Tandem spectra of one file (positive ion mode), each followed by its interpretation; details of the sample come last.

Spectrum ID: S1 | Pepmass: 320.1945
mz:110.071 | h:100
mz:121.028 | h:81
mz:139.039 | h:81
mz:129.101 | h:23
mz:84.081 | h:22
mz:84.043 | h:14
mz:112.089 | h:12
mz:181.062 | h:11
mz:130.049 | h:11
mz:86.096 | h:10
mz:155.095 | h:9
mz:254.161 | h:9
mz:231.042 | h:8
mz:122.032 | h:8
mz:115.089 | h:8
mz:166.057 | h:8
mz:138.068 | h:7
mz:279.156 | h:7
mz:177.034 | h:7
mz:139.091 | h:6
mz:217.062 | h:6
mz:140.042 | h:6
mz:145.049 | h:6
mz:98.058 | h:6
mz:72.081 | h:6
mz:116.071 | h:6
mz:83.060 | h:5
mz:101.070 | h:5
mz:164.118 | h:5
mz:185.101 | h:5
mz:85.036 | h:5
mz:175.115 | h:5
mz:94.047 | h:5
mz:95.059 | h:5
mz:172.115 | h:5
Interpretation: By mass alone: 130.049 C5H8NO3+, 116.071 C5H10NO2+, 101.070 C4H9N2O+, 86.096 C5H12N+, 84.081 C5H10N+, 83.060 C4H7N2+, 72.081 C4H10N+. No formula scored well. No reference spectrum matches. Retention 1.3 min.

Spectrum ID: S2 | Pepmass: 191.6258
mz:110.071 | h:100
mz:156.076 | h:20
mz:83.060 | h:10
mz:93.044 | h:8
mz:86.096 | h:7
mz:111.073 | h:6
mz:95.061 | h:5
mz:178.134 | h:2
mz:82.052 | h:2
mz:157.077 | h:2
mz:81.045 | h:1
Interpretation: No formula scored well. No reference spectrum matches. Retention 0.6 min.

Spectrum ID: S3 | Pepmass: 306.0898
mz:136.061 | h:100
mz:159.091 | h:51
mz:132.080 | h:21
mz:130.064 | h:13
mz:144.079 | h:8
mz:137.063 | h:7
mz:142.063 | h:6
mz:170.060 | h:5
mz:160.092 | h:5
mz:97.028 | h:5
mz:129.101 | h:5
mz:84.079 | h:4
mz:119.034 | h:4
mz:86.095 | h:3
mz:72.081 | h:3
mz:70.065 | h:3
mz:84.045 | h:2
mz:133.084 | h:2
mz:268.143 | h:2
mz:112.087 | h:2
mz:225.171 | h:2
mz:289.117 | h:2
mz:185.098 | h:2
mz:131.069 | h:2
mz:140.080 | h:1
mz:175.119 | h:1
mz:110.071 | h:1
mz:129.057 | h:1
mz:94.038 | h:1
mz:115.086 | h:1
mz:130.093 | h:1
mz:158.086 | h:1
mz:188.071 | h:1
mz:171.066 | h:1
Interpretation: Formula candidates: C14H16N3O3S+ (score 0.81, explains 94%). If right, neutral C14H15N3O3S, [M+H]+. Assuming C14H16N3O3S+: assigned ions: 170.060 C11H8NO+, 159.091 C10H11N2+, 144.079 C10H10N+, 132.080 C9H10N+, 130.064 C9H8N+, 97.028 C5H5O2+, 84.079 C5H10N+. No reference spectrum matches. Retention 0.7 min.

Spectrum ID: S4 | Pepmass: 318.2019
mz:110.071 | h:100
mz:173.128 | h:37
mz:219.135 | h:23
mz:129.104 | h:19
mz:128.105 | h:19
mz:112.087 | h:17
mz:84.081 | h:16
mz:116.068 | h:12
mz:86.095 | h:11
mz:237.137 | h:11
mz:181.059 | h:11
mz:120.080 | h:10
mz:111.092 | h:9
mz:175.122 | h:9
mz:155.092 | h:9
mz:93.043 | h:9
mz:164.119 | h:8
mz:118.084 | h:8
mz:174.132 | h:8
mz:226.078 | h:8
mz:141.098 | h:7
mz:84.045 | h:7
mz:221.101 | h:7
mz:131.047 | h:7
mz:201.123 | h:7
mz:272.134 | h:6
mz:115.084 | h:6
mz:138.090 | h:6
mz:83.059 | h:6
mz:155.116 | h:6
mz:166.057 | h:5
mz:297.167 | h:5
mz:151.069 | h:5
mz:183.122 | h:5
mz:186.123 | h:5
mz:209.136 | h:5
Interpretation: C14H28N3O5+; most likely C14H27N3O5 as [M+H]+. No structure assigned. This scan alone may not settle the call. Estimated probability 0.89. Retention 1.4 min.
Possible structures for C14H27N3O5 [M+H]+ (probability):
40% Val-Thr-Val, CC(C)C(N)C(=O)NC(C(=O)NC(C(=O)O)C(C)C)C(C)O
60% something else
Peak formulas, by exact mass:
m/z 83.059 C4H7N2+
m/z 84.045 C4H6NO+
m/z 84.081 C5H10N+
m/z 93.043 C5H5N2+
m/z 110.071 C5H8N3+
m/z 111.092 C6H11N2+
m/z 112.087 C5H10N3+
m/z 128.105 C7H14NO+ (loss of C7H14N2O4)
m/z 138.090 C8H12NO+ (loss of C6H16N2O4)
m/z 155.116 C8H15N2O+ (loss of C6H13NO4)
m/z 173.128 C8H17N2O2+ (loss of C6H11NO3)
m/z 175.122 C11H15N2+ (loss of C3H13NO5)
m/z 186.123 C8H16N3O2+ (loss of C6H12O3)
m/z 201.123 C9H17N2O3+ (loss of C5H11NO2)

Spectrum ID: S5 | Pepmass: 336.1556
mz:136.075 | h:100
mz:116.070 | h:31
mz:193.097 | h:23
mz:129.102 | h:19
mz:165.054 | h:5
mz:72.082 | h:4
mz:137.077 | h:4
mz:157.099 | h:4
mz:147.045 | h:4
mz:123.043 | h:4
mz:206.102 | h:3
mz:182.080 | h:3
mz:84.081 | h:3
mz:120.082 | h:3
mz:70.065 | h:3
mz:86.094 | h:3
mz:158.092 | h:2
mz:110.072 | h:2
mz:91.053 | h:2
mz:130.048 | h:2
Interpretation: Tentatively Gly-Tyr-Pro, NCC(=O)NC(Cc1ccc(O)cc1)C(=O)N1CCCC1C(=O)O or a related isomer (C16H21N3O5, [M+H]+). Estimated probability 0.51. Retention 1.0 min.
Possible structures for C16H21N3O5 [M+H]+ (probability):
43% Gly-Tyr-Pro, NCC(=O)NC(Cc1ccc(O)cc1)C(=O)N1CCCC1C(=O)O
5% Tyr-Gly-Pro, NC(Cc1ccc(O)cc1)C(=O)NCC(=O)N1CCCC1C(=O)O
52% something else
Peak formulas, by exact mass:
m/z 116.070 C5H10NO2+
m/z 165.054 C9H9O3+ (loss of C7H13N3O2)
m/z 193.097 C10H13N2O2+ (loss of C6H9NO3)

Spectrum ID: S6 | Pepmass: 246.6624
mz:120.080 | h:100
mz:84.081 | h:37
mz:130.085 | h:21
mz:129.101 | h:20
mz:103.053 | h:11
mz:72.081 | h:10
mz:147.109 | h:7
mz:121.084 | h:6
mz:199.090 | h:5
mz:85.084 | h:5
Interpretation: No formula scored well. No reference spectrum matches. Retention 1.4 min.

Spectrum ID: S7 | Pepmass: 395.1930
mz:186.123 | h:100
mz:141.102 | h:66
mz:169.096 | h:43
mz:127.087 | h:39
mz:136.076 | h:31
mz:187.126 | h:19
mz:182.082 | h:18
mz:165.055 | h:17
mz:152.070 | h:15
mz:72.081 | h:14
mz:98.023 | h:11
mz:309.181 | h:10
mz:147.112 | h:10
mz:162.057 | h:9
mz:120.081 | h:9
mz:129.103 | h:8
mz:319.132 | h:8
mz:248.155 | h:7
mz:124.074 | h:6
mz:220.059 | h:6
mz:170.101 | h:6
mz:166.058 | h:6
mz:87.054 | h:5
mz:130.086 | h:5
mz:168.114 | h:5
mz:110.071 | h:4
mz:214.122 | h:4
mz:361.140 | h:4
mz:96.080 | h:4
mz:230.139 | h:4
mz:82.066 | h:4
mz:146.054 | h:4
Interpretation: [M+H]+ of C18H26N4O6; probably Asn-Val-Tyr, CC(C)C(NC(=O)C(N)CC(N)=O)C(=O)NC(Cc1ccc(O)cc1)C(=O)O or a near isomer. Estimated probability 0.70. Retention 1.1 min.
Possible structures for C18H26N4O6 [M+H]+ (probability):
70% Asn-Val-Tyr, CC(C)C(NC(=O)C(N)CC(N)=O)C(=O)NC(Cc1ccc(O)cc1)C(=O)O
30% something else
Peak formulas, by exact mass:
m/z 72.081 C4H10N+
m/z 82.066 C5H8N+
m/z 87.054 C3H7N2O+
m/z 96.080 C6H10N+
m/z 98.023 C4H4NO2+
m/z 110.071 C5H8N3+
m/z 124.074 C7H10NO+
m/z 127.087 C6H11N2O+
m/z 130.086 C6H12NO2+
m/z 141.102 C7H13N2O+
m/z 147.112 C6H15N2O2+
m/z 152.070 C8H10NO2+
m/z 165.055 C9H9O3+
m/z 169.096 C8H13N2O2+
m/z 186.123 C8H16N3O2+
m/z 214.122 C14H16NO+ (loss of C4H11N3O5)
m/z 220.059 C11H10NO4+ (loss of C7H17N3O2)
m/z 230.139 C11H20NO4+ (loss of C7H7N3O2)
m/z 309.181 C16H25N2O4+ (loss of C2H2N2O2)

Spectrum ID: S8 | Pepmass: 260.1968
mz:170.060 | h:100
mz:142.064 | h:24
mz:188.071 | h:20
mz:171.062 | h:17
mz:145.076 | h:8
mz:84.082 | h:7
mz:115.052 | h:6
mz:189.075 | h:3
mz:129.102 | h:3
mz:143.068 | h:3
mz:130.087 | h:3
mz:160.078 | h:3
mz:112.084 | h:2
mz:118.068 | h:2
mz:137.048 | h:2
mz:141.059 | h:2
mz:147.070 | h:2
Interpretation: By mass alone: 84.082 C5H10N+. No formula scored well. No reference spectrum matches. Retention 1.4 min.

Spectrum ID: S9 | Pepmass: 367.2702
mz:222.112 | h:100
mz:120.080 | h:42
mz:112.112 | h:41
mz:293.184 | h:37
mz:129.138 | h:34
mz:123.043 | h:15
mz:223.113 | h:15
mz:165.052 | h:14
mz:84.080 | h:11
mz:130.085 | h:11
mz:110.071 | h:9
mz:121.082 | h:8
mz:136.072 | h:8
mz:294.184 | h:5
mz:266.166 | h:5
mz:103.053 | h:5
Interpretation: Tentatively NCCCNCCCCNCCCNC(=O)CCc1ccc(O)c(O)c1 or a related isomer (C19H34N4O3, [M+H]+). Class: Phenols. Estimated probability 0.53. Retention 1.6 min.
Possible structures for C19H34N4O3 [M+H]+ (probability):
44% NCCCNCCCCNCCCNC(=O)CCc1ccc(O)c(O)c1
5% NCCCNCCCCN(CCCN)C(=O)CCc1ccc(O)c(O)c1
51% something else
Peak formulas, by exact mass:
m/z 84.080 C5H10N+
m/z 103.053 C8H7+
m/z 110.071 C5H8N3+
m/z 112.112 C7H14N+
m/z 123.043 C7H7O2+
m/z 129.138 C7H17N2+
m/z 130.085 C6H12NO2+
m/z 222.112 C12H16NO3+ (loss of C7H19N3)
m/z 293.184 C16H25N2O3+ (loss of C3H10N2)

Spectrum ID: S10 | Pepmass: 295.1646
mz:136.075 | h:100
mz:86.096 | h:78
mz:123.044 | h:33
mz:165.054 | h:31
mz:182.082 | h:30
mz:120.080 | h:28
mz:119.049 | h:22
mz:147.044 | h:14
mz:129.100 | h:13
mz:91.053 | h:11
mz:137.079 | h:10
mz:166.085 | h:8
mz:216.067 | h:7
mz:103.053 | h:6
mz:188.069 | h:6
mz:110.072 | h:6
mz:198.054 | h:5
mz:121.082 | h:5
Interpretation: Tentatively H-Leu-Tyr-OH, CC(C)CC(N)C(=O)NC(Cc1ccc(O)cc1)C(=O)O or a related isomer (C15H22N2O4, [M+H]+). Class: Carboxylic acids and derivatives. Estimated probability 0.57. Retention 1.3 min.
Possible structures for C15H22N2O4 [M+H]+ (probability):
57% H-Leu-Tyr-OH, CC(C)CC(N)C(=O)NC(Cc1ccc(O)cc1)C(=O)O
9% Ile-Tyr, CCC(C)C(N)C(=O)NC(Cc1ccc(O)cc1)C(=O)O
34% something else
Peak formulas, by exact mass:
m/z 86.096 C5H12N+
m/z 91.053 C7H7+
m/z 103.053 C8H7+ (loss of C7H16N2O4)
m/z 119.049 C8H7O+ (loss of C7H16N2O3)
m/z 123.044 C7H7O2+ (loss of C8H16N2O2)
m/z 147.044 C9H7O2+ (loss of C6H16N2O2)
m/z 165.054 C9H9O3+ (loss of C6H14N2O)
m/z 166.085 C9H12NO2+ (loss of C6H11NO2)

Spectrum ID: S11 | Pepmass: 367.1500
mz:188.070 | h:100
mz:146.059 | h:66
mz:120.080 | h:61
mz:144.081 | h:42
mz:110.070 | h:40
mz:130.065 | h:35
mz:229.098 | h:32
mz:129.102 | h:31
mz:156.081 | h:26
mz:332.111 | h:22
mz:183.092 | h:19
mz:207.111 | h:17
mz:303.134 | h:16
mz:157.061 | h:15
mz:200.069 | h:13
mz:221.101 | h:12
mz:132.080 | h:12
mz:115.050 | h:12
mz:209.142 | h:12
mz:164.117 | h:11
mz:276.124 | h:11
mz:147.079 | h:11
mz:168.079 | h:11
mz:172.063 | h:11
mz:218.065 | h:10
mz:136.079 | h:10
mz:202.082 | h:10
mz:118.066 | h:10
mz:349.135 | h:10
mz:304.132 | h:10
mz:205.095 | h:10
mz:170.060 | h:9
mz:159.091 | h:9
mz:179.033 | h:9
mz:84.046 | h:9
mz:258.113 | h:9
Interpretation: Tentatively 1-beta-D-Glucopyranosyl-L-tryptophan, NC(Cc1cn(C2OC(CO)C(O)C(O)C2O)c2ccccc12)C(=O)O or a related isomer (C17H22N2O7, [M+H]+). Estimated probability 0.68. Retention 0.9 min.
Possible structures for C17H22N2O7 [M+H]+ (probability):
14% 1-beta-D-Glucopyranosyl-L-tryptophan, NC(Cc1cn(C2OC(CO)C(O)C(O)C2O)c2ccccc12)C(=O)O
86% something else
Peak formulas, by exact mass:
m/z 115.050 C4H7N2O2+
m/z 130.065 C9H8N+
m/z 132.080 C9H10N+
m/z 144.081 C10H10N+
m/z 146.059 C9H8NO+
m/z 147.079 C10H11O+
m/z 156.081 C11H10N+
m/z 159.091 C10H11N2+
m/z 168.079 C12H10N+ (loss of C5H13NO7)
m/z 170.060 C11H8NO+ (loss of C6H15NO6)
m/z 179.033 C9H7O4+ (loss of C8H16N2O3)
m/z 183.092 C12H11N2+ (loss of C5H12O7)
m/z 188.070 C11H10NO2+ (loss of C6H13NO5)
m/z 200.069 C12H10NO2+ (loss of C5H13NO5)
m/z 205.095 C11H13N2O2+ (loss of C6H10O5)
m/z 207.111 C11H15N2O2+ (loss of C6H8O5)
m/z 218.065 C8H12NO6+ (loss of C9H11NO)
m/z 221.101 C9H17O6+ (loss of C8H6N2O)
m/z 229.098 C13H13N2O2+ (loss of C4H10O5)
m/z 258.113 C15H16NO3+ (loss of C2H7NO4)
m/z 276.124 C15H18NO4+ (loss of C2H5NO3)
m/z 303.134 C16H19N2O4+ (loss of CH2O2 + H2O)
m/z 332.111 C17H18NO6+ (loss of H2O + NH3)
m/z 349.135 C17H21N2O6+ (loss of H2O)

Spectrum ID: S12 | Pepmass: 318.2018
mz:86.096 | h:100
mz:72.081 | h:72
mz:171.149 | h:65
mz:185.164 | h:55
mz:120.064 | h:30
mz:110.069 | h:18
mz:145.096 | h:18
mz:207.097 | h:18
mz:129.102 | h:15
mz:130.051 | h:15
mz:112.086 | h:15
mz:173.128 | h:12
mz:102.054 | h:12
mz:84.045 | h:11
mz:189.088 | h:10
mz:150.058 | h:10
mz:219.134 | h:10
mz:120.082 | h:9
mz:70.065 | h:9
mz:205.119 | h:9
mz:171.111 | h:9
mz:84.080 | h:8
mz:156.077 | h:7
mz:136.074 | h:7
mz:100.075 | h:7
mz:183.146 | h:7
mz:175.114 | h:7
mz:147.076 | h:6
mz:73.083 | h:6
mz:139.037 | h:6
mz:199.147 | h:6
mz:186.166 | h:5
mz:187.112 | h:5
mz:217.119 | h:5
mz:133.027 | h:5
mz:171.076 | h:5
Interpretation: Ion formula probably C14H28N3O5+. Estimated probability 0.55. Retention 0.5 min.
Possible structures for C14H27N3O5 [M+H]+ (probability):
15% Val-Leu-Ser, CC(C)CC(NC(=O)C(N)C(C)C)C(=O)NC(CO)C(=O)O
9% Leu-Val-Ser, CC(C)CC(N)C(=O)NC(C(=O)NC(CO)C(=O)O)C(C)C
4% Val-Ile-Ser, CCC(C)C(NC(=O)C(N)C(C)C)C(=O)NC(CO)C(=O)O
4% Leu-Ser-Val, CC(C)CC(N)C(=O)NC(CO)C(=O)NC(C(=O)O)C(C)C
4% Ile-Val-Ser, CCC(C)C(N)C(=O)NC(C(=O)NC(CO)C(=O)O)C(C)C
64% something else
Peak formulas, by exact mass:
m/z 70.065 C4H8N+
m/z 72.081 C4H10N+
m/z 84.045 C4H6NO+
m/z 84.080 C5H10N+
m/z 86.096 C5H12N+
m/z 100.075 C5H10NO+
m/z 102.054 C4H8NO2+
m/z 112.086 C5H10N3+
m/z 120.064 C4H10NO3+ (loss of C10H18N2O2)
m/z 130.051 C5H8NO3+ (loss of C9H20N2O2)
m/z 133.027 C8H5O2+ (loss of C6H23N3O3)
m/z 139.037 C7H7O3+ (loss of C7H21N3O2)
m/z 145.096 C6H13N2O2+ (loss of C8H15NO3)
m/z 147.076 C5H11N2O3+ (loss of C9H17NO2)
m/z 156.077 C6H10N3O2+ (loss of C8H18O3)
m/z 171.076 C7H11N2O3+ (loss of C7H17NO2)
m/z 171.111 C8H15N2O2+ (loss of C6H13NO3)
m/z 171.149 C9H19N2O+ (loss of C5H9NO4)
m/z 173.128 C8H17N2O2+ (loss of C6H11NO3)
m/z 185.164 C10H21N2O+ (loss of C4H7NO4)
m/z 187.112 C13H15O+ (loss of CH13N3O4)
m/z 189.088 C7H13N2O4+ (loss of C7H15NO)
m/z 205.119 C8H17N2O4+ (loss of C6H11NO)
m/z 207.097 C7H15N2O5+ (loss of C7H13N)
m/z 219.134 C9H19N2O4+ (loss of C5H9NO)

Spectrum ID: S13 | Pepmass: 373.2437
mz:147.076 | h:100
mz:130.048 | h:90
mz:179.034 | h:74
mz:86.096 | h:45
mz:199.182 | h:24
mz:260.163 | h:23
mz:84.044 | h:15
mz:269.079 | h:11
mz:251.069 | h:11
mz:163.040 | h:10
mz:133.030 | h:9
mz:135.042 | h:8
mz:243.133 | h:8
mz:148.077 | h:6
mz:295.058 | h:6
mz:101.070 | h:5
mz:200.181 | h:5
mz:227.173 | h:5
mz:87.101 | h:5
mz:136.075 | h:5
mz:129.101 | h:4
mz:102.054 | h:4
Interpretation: Tentatively Ile-Ile-Gln, CCC(C)C(N)C(=O)NC(C(=O)NC(CCC(N)=O)C(=O)O)C(C)CC or a related isomer (C17H32N4O5, [M+H]+). Class: Polypeptides. Estimated probability 0.52. Retention 1.3 min.
Possible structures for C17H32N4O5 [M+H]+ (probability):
12% Leu-Leu-Gln, CC(C)CC(N)C(=O)NC(CC(C)C)C(=O)NC(CCC(N)=O)C(=O)O
9% Ile-Ile-Gln, CCC(C)C(N)C(=O)NC(C(=O)NC(CCC(N)=O)C(=O)O)C(C)CC
8% Leu-Ile-Gln, CCC(C)C(NC(=O)C(N)CC(C)C)C(=O)NC(CCC(N)=O)C(=O)O
7% Ile-Leu-Gln, CCC(C)C(N)C(=O)NC(CC(C)C)C(=O)NC(CCC(N)=O)C(=O)O
64% something else
Peak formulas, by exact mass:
m/z 84.044 C4H6NO+
m/z 86.096 C5H12N+
m/z 101.070 C4H9N2O+
m/z 102.054 C4H8NO2+
m/z 130.048 C5H8NO3+
m/z 147.076 C5H11N2O3+
m/z 227.173 C12H23N2O2+ (loss of C5H10N2O3)
m/z 243.133 C11H19N2O4+ (loss of C6H14N2O)
m/z 260.163 C16H22NO2+ (loss of CH11N3O3)

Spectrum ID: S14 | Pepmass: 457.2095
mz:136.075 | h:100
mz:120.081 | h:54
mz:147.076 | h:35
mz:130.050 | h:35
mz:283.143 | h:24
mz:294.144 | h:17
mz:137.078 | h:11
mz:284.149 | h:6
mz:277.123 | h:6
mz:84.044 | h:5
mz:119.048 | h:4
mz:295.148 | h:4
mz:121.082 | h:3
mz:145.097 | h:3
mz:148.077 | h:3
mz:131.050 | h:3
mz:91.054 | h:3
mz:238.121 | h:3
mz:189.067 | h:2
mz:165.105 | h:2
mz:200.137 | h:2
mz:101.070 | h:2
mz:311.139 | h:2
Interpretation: C23H29N4O6+; most likely C23H28N4O6 as [M+H]+. No structure assigned. Estimated probability 0.73. Retention 1.8 min.
Possible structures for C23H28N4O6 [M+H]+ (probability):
29% Tyr-Phe-Gln, NC(=O)CCC(NC(=O)C(Cc1ccccc1)NC(=O)C(N)Cc1ccc(O)cc1)C(=O)O
11% Phe-Tyr-Gln, NC(=O)CCC(NC(=O)C(Cc1ccc(O)cc1)NC(=O)C(N)Cc1ccccc1)C(=O)O
60% something else
Peak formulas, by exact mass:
m/z 84.044 C4H6NO+
m/z 119.048 C8H7O+
m/z 130.050 C5H8NO3+
m/z 147.076 C5H11N2O3+
m/z 277.123 C19H17O2+ (loss of C4H12N4O4)
m/z 283.143 C17H19N2O2+ (loss of C6H10N2O4)
m/z 294.144 C14H20N3O4+ (loss of C9H9NO2)

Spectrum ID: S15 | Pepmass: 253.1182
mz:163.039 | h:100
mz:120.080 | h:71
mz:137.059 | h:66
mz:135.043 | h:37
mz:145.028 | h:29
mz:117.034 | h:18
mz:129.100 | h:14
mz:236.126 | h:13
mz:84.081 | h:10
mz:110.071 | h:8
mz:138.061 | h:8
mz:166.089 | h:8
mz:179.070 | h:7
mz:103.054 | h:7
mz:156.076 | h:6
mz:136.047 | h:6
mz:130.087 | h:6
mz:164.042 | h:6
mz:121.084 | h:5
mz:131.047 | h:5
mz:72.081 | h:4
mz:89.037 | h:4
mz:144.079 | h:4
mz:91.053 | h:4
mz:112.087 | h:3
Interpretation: [M+H]+ of C12H16N2O4; probably Ser-phe, NC(CO)C(=O)NC(Cc1ccccc1)C(=O)O or a near isomer. Class: Carboxylic acids and derivatives. Estimated probability 0.78. Retention 0.8 min.
Possible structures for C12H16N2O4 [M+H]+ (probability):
42% Ser-phe, NC(CO)C(=O)NC(Cc1ccccc1)C(=O)O
58% something else
Peak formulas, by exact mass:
m/z 84.081 C5H10N+ (loss of C7H7NO4)
m/z 103.054 C8H7+ (loss of C4H10N2O4)
m/z 117.034 C8H5O+ (loss of C4H12N2O3)
m/z 135.043 C8H7O2+ (loss of C4H10N2O2)
m/z 137.059 C8H9O2+ (loss of C4H8N2O2)
m/z 145.028 C9H5O2+ (loss of C3H12N2O2)
m/z 163.039 C9H7O3+ (loss of C3H10N2O)
m/z 179.070 C10H11O3+ (loss of C2H6N2O)

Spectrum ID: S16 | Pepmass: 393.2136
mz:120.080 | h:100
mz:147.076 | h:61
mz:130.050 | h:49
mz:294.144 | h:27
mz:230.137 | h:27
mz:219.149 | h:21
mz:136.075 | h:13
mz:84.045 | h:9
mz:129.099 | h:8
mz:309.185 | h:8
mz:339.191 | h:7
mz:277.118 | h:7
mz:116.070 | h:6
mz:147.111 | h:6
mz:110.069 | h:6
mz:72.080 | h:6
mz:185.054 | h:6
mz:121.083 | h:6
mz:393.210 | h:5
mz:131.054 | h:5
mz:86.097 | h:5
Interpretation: Tentatively Val-Phe-Gln, CC(C)C(N)C(=O)NC(Cc1ccccc1)C(=O)NC(CCC(N)=O)C(=O)O or a related isomer (C19H28N4O5, [M+H]+). Class: Polypeptides. Estimated probability 0.67. Retention 1.0 min.
Possible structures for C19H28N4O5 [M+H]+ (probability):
67% Val-Phe-Gln, CC(C)C(N)C(=O)NC(Cc1ccccc1)C(=O)NC(CCC(N)=O)C(=O)O
10% Phe-Val-Gln, CC(C)C(NC(=O)C(N)Cc1ccccc1)C(=O)NC(CCC(N)=O)C(=O)O
23% something else
Peak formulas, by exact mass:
m/z 72.080 C4H10N+
m/z 84.045 C4H6NO+
m/z 86.097 C5H12N+
m/z 116.070 C5H10NO2+
m/z 130.050 C5H8NO3+
m/z 147.076 C5H11N2O3+
m/z 147.111 C6H15N2O2+
m/z 185.054 C7H9N2O4+
m/z 219.149 C13H19N2O+ (loss of C6H10N2O4)
m/z 230.137 C11H20NO4+ (loss of C8H9N3O)
m/z 277.118 C14H17N2O4+ (loss of C5H12N2O)
m/z 294.144 C14H20N3O4+ (loss of C5H9NO)
m/z 339.191 C17H27N2O5+ (loss of C2H2N2)
m/z 393.210 precursor

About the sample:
Source: Solanum tuberosum
MS platform: maXis
Preparation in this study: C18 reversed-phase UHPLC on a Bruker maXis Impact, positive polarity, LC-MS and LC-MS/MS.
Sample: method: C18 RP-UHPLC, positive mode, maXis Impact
Dataset: Food potato 2018
Accession: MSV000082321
